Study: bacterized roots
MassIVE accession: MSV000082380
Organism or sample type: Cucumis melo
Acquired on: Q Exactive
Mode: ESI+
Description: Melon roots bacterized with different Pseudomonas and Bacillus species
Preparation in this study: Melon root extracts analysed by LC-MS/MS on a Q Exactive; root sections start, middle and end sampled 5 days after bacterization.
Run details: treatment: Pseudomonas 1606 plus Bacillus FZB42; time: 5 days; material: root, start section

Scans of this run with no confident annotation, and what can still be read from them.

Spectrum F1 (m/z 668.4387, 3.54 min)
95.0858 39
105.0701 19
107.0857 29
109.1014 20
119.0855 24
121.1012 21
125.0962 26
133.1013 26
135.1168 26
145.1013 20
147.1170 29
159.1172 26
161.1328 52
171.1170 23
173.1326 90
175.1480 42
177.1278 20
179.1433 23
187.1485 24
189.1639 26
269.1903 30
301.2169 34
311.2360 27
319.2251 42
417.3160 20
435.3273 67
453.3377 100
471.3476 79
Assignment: Ion C36H62NO10+, likely [M+NH4]+ of C36H58O10; structure open.
Peak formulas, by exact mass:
- 95.0858: C7H11+
- 105.0701: C8H9+
- 107.0857: C8H11+
- 109.1014: C8H13+
- 119.0855: C9H11+
- 125.0962: C8H13O+
- 133.1013: C10H13+
- 135.1168: C10H15+
- 145.1013: C11H13+
- 147.1170: C11H15+
- 159.1172: C12H15+
- 161.1328: C12H17+
- 171.1170: C13H15+
- 173.1326: C13H17+
- 175.1480: C13H19+
- 177.1278: C12H17O+
- 179.1433: C12H19O+
- 187.1485: C14H19+
- 189.1639: C14H21+
- 269.1903: C19H25O+
- 301.2169: C20H29O2+
- 311.2360: C22H31O+
- 471.3476: C30H47O4+ (loss of C6H15NO6)

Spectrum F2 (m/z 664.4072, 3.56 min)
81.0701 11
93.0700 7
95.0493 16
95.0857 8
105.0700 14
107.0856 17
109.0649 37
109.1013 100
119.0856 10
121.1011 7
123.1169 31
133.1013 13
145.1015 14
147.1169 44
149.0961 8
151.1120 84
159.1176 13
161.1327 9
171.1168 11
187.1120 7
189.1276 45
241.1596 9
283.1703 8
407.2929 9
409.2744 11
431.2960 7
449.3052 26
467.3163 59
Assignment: Ion C36H58NO10+, likely [M+NH4]+ of C36H54O10; structure open.
Peak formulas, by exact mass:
- 81.0701: C6H9+
- 93.0700: C7H9+
- 95.0493: C6H7O+
- 95.0857: C7H11+
- 105.0700: C8H9+
- 107.0856: C8H11+
- 109.0649: C7H9O+
- 109.1013: C8H13+
- 119.0856: C9H11+
- 123.1169: C9H15+
- 133.1013: C10H13+
- 145.1015: C11H13+
- 147.1169: C11H15+
- 149.0961: C10H13O+
- 151.1120: C10H15O+
- 159.1176: C12H15+
- 161.1327: C12H17+
- 171.1168: C13H15+
- 187.1120: C13H15O+
- 189.1276: C13H17O+
- 241.1596: C17H21O+
- 283.1703: C19H23O2+
- 407.2929: C28H39O2+
- 409.2744: C27H37O3+
- 467.3163: C30H43O4+ (loss of C6H15NO6)

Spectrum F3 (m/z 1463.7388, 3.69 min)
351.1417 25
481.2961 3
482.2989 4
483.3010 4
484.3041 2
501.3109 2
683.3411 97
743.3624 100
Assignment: Ion formula probably C76H112NaO26+. Some main peaks are unassigned, so the spectrum may be mixed.

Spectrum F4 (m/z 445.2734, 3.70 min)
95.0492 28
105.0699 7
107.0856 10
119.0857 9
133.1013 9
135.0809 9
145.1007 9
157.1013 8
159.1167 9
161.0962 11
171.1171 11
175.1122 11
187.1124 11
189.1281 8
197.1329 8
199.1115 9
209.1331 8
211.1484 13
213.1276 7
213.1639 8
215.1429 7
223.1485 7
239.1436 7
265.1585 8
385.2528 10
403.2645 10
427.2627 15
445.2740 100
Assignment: Ion formula probably C30H37O3+. Another ion of the same compound would help confirm this.
Peak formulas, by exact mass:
- 95.0492: C6H7O+
- 105.0699: C8H9+
- 107.0856: C8H11+
- 119.0857: C9H11+
- 133.1013: C10H13+
- 135.0809: C9H11O+
- 145.1007: C11H13+
- 157.1013: C12H13+
- 159.1167: C12H15+
- 161.0962: C11H13O+
- 171.1171: C13H15+
- 175.1122: C12H15O+
- 187.1124: C13H15O+
- 189.1281: C13H17O+
- 197.1329: C15H17+
- 199.1115: C14H15O+
- 209.1331: C16H17+
- 211.1484: C16H19+
- 213.1276: C15H17O+
- 213.1639: C16H21+
- 215.1429: C15H19O+
- 223.1485: C17H19+
- 239.1436: C17H19O+
- 265.1585: C19H21O+ (loss of C11H16O2)
- 385.2528: C28H33O+ (loss of C2H4O2)
- 403.2645: C28H35O2+ (loss of C2H2O)
- 427.2627: C30H35O2+ (loss of H2O)
- 445.2740: C30H37O3+ (precursor)

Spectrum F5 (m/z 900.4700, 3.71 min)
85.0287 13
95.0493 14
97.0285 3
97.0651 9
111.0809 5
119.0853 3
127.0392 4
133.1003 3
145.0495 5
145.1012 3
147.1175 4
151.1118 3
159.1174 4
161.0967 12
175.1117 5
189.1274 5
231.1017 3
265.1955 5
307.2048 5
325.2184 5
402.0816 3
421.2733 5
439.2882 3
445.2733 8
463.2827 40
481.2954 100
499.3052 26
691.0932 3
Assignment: Fragments with one fitting formula: 97.0651 C6H9O+, 95.0493 C6H7O+, 85.0287 C4H5O2+.

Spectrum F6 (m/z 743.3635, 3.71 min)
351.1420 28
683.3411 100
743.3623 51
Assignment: [M+Na]+ of C38H56O13; probably Cucurbitacin B 2-O-beta-D-glucoside, CC(=O)OC(C)(C)C=CC(=O)C(C)(O)C1C(O)CC2(C)C3CC=C4C(CC(OC5OC(CO)C(O)C(O)C5O)C(=O)C4(C)C)C3(C)C(=O)CC12C or a near isomer. Class: Steroids and steroid derivatives.
Peak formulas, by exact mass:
- 351.1420: C16H24NaO7+
- 683.3411: C36H52NaO11+ (loss of C2H4O2)
- 743.3623: C38H56NaO13+ (precursor)
Chance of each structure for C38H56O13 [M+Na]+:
- Cucurbitacin B 2-O-beta-D-glucoside, CC(=O)OC(C)(C)C=CC(=O)C(C)(O)C1C(O)CC2(C)C3CC=C4C(CC(OC5OC(CO)C(O)C(O)C5O)C(=O)C4(C)C)C3(C)C(=O)CC12C 0.49
- CC(=O)OC(C)(C)C=CC(=O)C(C)(O)C1C(OC2OC(CO)C(O)C(O)C2O)CC2(C)C3CC=C4C(CC(O)C(=O)C4(C)C)C3(C)C(=O)CC12C 0.05
- CC(=O)OC(C)(C)C=CC(=O)C(C)(O)C1C(O)CC2(C)C3CC=C4C(CC5OC6OC(CO)C(O)C(O)C6OC5(O)C4(C)C)C3(C)C(=O)CC12C 0.05
- other 0.41

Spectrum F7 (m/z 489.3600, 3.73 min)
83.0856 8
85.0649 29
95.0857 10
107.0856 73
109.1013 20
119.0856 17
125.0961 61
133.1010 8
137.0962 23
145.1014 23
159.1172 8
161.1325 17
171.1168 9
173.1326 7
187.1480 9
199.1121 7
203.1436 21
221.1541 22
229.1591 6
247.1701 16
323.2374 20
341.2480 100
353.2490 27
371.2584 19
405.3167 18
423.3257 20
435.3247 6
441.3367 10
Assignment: Ion formula probably C30H49O5+.
Peak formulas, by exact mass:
- 83.0856: C6H11+
- 85.0649: C5H9O+
- 95.0857: C7H11+
- 107.0856: C8H11+
- 109.1013: C8H13+
- 119.0856: C9H11+
- 125.0961: C8H13O+
- 133.1010: C10H13+
- 137.0962: C9H13O+
- 145.1014: C11H13+
- 159.1172: C12H15+
- 161.1325: C12H17+
- 171.1168: C13H15+
- 173.1326: C13H17+
- 187.1480: C14H19+
- 199.1121: C14H15O+
- 203.1436: C14H19O+
- 221.1541: C14H21O2+
- 229.1591: C16H21O+
- 247.1701: C16H23O2+
- 341.2480: C23H33O2+ (loss of C7H16O3)
- 371.2584: C24H35O3+ (loss of C6H14O2)
- 405.3167: C29H41O+ (loss of CH8O4)
- 423.3257: C29H43O2+ (loss of CH6O3)
- 435.3247: C30H43O2+ (loss of 3 H2O)
- 441.3367: C29H45O3+ (loss of CH4O2)

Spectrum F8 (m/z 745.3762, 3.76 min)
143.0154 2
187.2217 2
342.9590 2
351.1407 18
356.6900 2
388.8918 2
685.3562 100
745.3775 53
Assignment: [M+Na]+ of C38H58O13; probably Arvenin II, CC(=O)OC(C)(C)CCC(=O)C(C)(O)C1C(O)CC2(C)C3CC=C4C(CC(OC5OC(CO)C(O)C(O)C5O)C(=O)C4(C)C)C3(C)C(=O)CC12C or a near isomer.
Peak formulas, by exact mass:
- 351.1407: C16H24NaO7+
- 685.3562: C36H54NaO11+ (loss of C2H4O2)
- 745.3775: C38H58NaO13+ (precursor)
Chance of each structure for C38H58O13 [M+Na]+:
- Arvenin II, CC(=O)OC(C)(C)CCC(=O)C(C)(O)C1C(O)CC2(C)C3CC=C4C(CC(OC5OC(CO)C(O)C(O)C5O)C(=O)C4(C)C)C3(C)C(=O)CC12C 0.47
- other 0.53

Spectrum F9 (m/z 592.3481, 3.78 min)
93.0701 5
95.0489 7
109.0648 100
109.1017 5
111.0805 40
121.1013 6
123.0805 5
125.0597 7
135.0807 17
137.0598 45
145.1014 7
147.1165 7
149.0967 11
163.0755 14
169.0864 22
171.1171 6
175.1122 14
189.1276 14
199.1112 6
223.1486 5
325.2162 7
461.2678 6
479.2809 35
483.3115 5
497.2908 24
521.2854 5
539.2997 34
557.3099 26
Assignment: Ion C32H50NO9+, likely [M+NH4]+ of C32H46O9; structure open.
Peak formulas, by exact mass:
- 93.0701: C7H9+
- 95.0489: C6H7O+
- 109.0648: C7H9O+
- 109.1017: C8H13+
- 111.0805: C7H11O+
- 123.0805: C8H11O+
- 125.0597: C7H9O2+
- 135.0807: C9H11O+
- 137.0598: C8H9O2+
- 145.1014: C11H13+
- 147.1165: C11H15+
- 149.0967: C10H13O+
- 163.0755: C10H11O2+
- 169.0864: C9H13O3+
- 171.1171: C13H15+
- 175.1122: C12H15O+
- 189.1276: C13H17O+
- 199.1112: C14H15O+
- 223.1486: C17H19+
- 325.2162: C22H29O2+
- 461.2678: C30H37O4+ (loss of C2H13NO5)
- 479.2809: C30H39O5+ (loss of C2H11NO4)
- 483.3115: C30H43O5+ (loss of C2H7NO4)
- 497.2908: C30H41O6+ (loss of C2H9NO3)
- 539.2997: C32H43O7+ (loss of 2 H2O + NH3)
- 557.3099: C32H45O8+ (loss of H2O + NH3)

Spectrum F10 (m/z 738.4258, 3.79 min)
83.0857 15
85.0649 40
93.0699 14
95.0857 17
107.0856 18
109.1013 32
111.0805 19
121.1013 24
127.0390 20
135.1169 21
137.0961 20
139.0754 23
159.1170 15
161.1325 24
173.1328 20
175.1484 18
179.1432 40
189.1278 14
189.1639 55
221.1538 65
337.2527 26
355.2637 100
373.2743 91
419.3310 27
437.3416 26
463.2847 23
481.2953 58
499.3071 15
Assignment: Fragments with one fitting formula: 173.1328 C13H17+, 161.1325 C12H17+, 159.1170 C12H15+, 137.0961 C9H13O+, 135.1169 C10H15+, 127.0390 C6H7O3+, 111.0805 C7H11O+, 109.1013 C8H13+, 107.0856 C8H11+, 95.0857 C7H11+, 93.0699 C7H9+, 85.0649 C5H9O+, 83.0857 C6H11+.

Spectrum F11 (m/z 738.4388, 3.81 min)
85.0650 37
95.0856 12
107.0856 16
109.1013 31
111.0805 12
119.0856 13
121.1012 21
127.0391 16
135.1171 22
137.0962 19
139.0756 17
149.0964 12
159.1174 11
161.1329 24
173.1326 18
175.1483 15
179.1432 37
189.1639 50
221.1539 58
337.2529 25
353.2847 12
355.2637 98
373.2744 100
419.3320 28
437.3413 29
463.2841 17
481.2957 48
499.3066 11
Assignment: Candidate ion formulas, none certain: C46H60NO7+ 0.16. Fragments with one fitting formula: 173.1326 C13H17+, 161.1329 C12H17+, 159.1174 C12H15+, 149.0964 C10H13O+, 137.0962 C9H13O+, 135.1171 C10H15+, 127.0391 C6H7O3+, 119.0856 C9H11+, 111.0805 C7H11O+, 109.1013 C8H13+, 107.0856 C8H11+, 95.0856 C7H11+, 85.0650 C5H9O+.

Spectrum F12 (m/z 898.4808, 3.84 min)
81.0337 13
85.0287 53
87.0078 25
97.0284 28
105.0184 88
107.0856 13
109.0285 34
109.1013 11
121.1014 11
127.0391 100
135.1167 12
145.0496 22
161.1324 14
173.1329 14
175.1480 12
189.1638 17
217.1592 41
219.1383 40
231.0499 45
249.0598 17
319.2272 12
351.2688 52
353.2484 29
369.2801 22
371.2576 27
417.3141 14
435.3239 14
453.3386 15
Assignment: Ion C45H72NO17+, likely [M+NH4]+ of C45H68O17; structure open.
Peak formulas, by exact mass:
- 81.0337: C5H5O+
- 85.0287: C4H5O2+
- 87.0078: C3H3O3+
- 97.0284: C5H5O2+
- 105.0184: C3H5O4+
- 107.0856: C8H11+
- 109.0285: C6H5O2+
- 109.1013: C8H13+
- 127.0391: C6H7O3+
- 135.1167: C10H15+
- 145.0496: C6H9O4+
- 161.1324: C12H17+
- 173.1329: C13H17+
- 175.1480: C13H19+
- 189.1638: C14H21+
- 217.1592: C15H21O+
- 219.1383: C14H19O2+
- 231.0499: C9H11O7+
- 249.0598: C9H13O8+
- 319.2272: C20H31O3+
- 351.2688: C25H35O+
- 353.2484: C24H33O2+
- 369.2801: C25H37O2+
- 371.2576: C24H35O3+
- 417.3141: C30H41O+
- 435.3239: C30H43O2+

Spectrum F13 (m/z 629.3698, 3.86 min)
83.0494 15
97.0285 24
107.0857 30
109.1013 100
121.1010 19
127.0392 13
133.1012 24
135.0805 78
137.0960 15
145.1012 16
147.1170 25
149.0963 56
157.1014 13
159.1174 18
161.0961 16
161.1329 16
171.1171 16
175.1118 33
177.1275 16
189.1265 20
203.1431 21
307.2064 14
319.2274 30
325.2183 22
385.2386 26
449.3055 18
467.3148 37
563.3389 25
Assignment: Ion formula probably C36H53O9+.
Peak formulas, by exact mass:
- 83.0494: C5H7O+
- 97.0285: C5H5O2+
- 107.0857: C8H11+
- 109.1013: C8H13+
- 127.0392: C6H7O3+
- 133.1012: C10H13+
- 135.0805: C9H11O+
- 137.0960: C9H13O+
- 145.1012: C11H13+
- 147.1170: C11H15+
- 149.0963: C10H13O+
- 157.1014: C12H13+
- 159.1174: C12H15+
- 161.0961: C11H13O+
- 161.1329: C12H17+
- 171.1171: C13H15+
- 175.1118: C12H15O+
- 177.1275: C12H17O+
- 189.1265: C13H17O+
- 203.1431: C14H19O+
- 307.2064: C22H27O+
- 319.2274: C20H31O3+
- 385.2386: C24H33O4+
- 449.3055: C30H41O3+ (loss of C6H12O6)
- 467.3148: C30H43O4+ (loss of C6H10O5)
- 563.3389: C35H47O6+ (loss of CH6O3)

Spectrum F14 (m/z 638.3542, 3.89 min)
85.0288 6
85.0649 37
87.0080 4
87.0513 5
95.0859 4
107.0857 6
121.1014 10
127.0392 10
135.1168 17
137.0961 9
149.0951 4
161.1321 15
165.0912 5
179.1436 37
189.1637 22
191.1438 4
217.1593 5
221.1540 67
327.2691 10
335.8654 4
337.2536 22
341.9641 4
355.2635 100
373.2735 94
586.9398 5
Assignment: Ion formula probably C33H52NO11+.
Peak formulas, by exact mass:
- 85.0288: C4H5O2+
- 85.0649: C5H9O+
- 107.0857: C8H11+
- 127.0392: C6H7O3+
- 135.1168: C10H15+
- 137.0961: C9H13O+
- 161.1321: C12H17+
- 165.0912: C10H13O2+
- 179.1436: C12H19O+
- 189.1637: C14H21+
- 191.1438: C13H19O+
- 217.1593: C15H21O+
- 221.1540: C14H21O2+
- 327.2691: C23H35O+
- 337.2536: C24H33O+
- 355.2635: C24H35O2+
- 373.2735: C24H37O3+

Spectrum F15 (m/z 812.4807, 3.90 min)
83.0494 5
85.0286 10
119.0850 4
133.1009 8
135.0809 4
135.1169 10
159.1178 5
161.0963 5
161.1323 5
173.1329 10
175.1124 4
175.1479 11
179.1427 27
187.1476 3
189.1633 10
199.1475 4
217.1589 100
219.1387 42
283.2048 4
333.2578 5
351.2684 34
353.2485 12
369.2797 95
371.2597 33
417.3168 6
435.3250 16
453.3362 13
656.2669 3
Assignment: Ion C42H70NO14+, likely [M+NH4]+ of C42H66O14; structure open.
Peak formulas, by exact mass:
- 83.0494: C5H7O+
- 85.0286: C4H5O2+
- 133.1009: C10H13+
- 135.0809: C9H11O+
- 135.1169: C10H15+
- 159.1178: C12H15+
- 161.0963: C11H13O+
- 161.1323: C12H17+
- 173.1329: C13H17+
- 175.1479: C13H19+
- 179.1427: C12H19O+
- 189.1633: C14H21+
- 217.1589: C15H21O+
- 219.1387: C14H19O2+
- 283.2048: C20H27O+
- 333.2578: C25H33+
- 351.2684: C25H35O+
- 353.2485: C24H33O2+
- 369.2797: C25H37O2+
- 371.2597: C24H35O3+
- 417.3168: C30H41O+
- 435.3250: C30H43O2+
- 453.3362: C30H45O3+

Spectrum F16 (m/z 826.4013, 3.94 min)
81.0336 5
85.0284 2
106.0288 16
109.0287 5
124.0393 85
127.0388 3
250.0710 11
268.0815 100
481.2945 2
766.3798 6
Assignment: Ion C44H60NO14+, likely [M+H]+ of C44H59NO14; structure open.
Peak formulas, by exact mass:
- 81.0336: C5H5O+
- 106.0288: C6H4NO+
- 109.0287: C6H5O2+
- 124.0393: C6H6NO2+
- 250.0710: C12H12NO5+
- 268.0815: C12H14NO6+
- 766.3798: C42H56NO12+ (loss of C2H4O2)
Chance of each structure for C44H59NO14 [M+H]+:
- CC(=O)OC(C)(C)C=CC(=O)C(C)(O)C1C(O)CC2(C)C3CC=C4C(CC(OC5OC(COC(=O)c6cccnc6)C(O)C(O)C5O)C(=O)C4(C)C)C3(C)C(=O)CC12C (in silico) 0.21
- other 0.79

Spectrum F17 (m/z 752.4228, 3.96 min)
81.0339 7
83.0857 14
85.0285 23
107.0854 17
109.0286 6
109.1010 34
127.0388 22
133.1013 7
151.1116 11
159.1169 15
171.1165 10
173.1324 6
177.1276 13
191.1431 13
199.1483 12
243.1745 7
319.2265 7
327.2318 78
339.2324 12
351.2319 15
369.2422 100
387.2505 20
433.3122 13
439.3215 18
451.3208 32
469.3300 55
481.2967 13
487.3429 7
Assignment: Ion C39H62NO13+, likely [M+NH4]+ of C39H58O13; structure open. A better scan would help confirm this.
Peak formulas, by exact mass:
- 81.0339: C5H5O+
- 83.0857: C6H11+
- 85.0285: C4H5O2+
- 107.0854: C8H11+
- 109.0286: C6H5O2+
- 109.1010: C8H13+
- 127.0388: C6H7O3+
- 133.1013: C10H13+
- 151.1116: C10H15O+
- 159.1169: C12H15+
- 171.1165: C13H15+
- 173.1324: C13H17+
- 177.1276: C12H17O+
- 191.1431: C13H19O+
- 199.1483: C15H19+
- 243.1745: C17H23O+
- 319.2265: C20H31O3+
- 327.2318: C22H31O2+
- 339.2324: C23H31O2+
- 351.2319: C24H31O2+
- 369.2422: C24H33O3+
- 433.3122: C30H41O2+
- 439.3215: C29H43O3+
- 451.3208: C30H43O3+
- 469.3300: C30H45O4+
- 481.2967: C30H41O5+
- 487.3429: C30H47O5+

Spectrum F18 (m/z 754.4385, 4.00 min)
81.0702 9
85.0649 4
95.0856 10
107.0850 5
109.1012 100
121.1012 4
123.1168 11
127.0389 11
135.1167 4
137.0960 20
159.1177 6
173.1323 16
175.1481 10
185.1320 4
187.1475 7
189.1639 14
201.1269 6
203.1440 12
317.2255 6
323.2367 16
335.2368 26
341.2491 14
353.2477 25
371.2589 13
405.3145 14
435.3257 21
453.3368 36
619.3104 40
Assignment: Ion C39H64NO13+, likely [M+NH4]+ of C39H60O13; structure open.
Peak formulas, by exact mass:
- 81.0702: C6H9+
- 95.0856: C7H11+
- 107.0850: C8H11+
- 109.1012: C8H13+
- 123.1168: C9H15+
- 127.0389: C6H7O3+
- 137.0960: C9H13O+
- 159.1177: C12H15+
- 173.1323: C13H17+
- 175.1481: C13H19+
- 187.1475: C14H19+
- 189.1639: C14H21+
- 201.1269: C14H17O+
- 203.1440: C14H19O+
- 317.2255: C24H29+
- 323.2367: C23H31O+
- 335.2368: C24H31O+
- 341.2491: C23H33O2+
- 353.2477: C24H33O2+
- 371.2589: C24H35O3+
- 405.3145: C29H41O+
- 435.3257: C30H43O2+
- 453.3368: C30H45O3+

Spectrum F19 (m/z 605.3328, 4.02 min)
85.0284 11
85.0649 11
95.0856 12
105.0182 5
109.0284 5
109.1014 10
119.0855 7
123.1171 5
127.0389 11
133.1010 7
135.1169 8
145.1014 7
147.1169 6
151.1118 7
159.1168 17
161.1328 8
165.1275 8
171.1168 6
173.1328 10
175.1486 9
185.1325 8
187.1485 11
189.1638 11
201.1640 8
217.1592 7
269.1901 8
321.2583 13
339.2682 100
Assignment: Candidate ion formulas, none certain: C33H49O10+ 0.76. Top candidate: [M+H]+ of C33H48O10. Assuming C33H49O10+: fragment formulas: 339.2682 C24H35O+, 321.2583 C24H33+, 269.1901 C19H25O+, 217.1592 C15H21O+, 201.1640 C15H21+, 189.1638 C14H21+, 187.1485 C14H19+, 185.1325 C14H17+, 175.1486 C13H19+, 173.1328 C13H17+, 171.1168 C13H15+, 165.1275 C11H17O+, 161.1328 C12H17+, 159.1168 C12H15+, 151.1118 C10H15O+, 147.1169 C11H15+, 145.1014 C11H13+, 135.1169 C10H15+, 133.1010 C10H13+, 127.0389 C6H7O3+, 123.1171 C9H15+, 119.0855 C9H11+, 109.1014 C8H13+, 109.0284 C6H5O2+, 105.0182 C3H5O4+, 95.0856 C7H11+, 85.0649 C5H9O+, 85.0284 C4H5O2+.
